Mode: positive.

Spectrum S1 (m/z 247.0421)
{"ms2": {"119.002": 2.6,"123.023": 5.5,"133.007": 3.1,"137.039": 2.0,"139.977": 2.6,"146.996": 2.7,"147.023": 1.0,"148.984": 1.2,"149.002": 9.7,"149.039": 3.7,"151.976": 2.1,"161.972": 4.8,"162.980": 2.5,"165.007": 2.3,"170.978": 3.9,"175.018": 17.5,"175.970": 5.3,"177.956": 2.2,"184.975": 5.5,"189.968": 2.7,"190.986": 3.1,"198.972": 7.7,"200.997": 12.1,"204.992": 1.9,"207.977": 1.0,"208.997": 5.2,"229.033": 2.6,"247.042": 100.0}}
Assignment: Probably not a sample metabolite as such: calcium adduct ion, CaC7H15N2O3S+. Confidence 0.59. tR 156 s.

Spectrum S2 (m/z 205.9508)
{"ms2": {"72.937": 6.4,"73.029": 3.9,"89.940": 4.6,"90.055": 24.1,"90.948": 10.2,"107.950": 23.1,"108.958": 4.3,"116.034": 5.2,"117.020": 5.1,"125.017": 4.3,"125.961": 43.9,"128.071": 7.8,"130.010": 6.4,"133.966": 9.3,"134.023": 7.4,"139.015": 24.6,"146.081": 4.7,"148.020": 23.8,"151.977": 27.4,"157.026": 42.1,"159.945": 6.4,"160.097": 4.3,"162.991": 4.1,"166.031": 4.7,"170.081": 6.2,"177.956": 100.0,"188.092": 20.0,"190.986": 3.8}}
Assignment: Probably not a sample metabolite as such: iron adduct ion, FeC4H6O6+. This scan alone may not settle the call. Confidence 0.93. tR 155 s.

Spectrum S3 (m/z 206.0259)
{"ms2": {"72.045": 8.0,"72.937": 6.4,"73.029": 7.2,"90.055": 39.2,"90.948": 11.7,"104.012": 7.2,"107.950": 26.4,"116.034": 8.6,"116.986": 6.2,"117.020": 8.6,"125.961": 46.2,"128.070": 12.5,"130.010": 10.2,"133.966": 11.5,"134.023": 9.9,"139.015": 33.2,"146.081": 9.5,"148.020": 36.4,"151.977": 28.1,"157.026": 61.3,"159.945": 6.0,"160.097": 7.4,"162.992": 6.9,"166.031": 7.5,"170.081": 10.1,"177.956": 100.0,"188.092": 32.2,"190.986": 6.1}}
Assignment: No confident formula. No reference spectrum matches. tR 153 s.

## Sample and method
Species: Solanum lycopersicum
MS platform: Q Exactive
Run details: time: 2 days post planting; method: Scherzo column, positive ESI, Q Exactive; material: Seedling; extract: methanol-water (1:1)
Study: Tomato Endophyte Positive Mode
Repository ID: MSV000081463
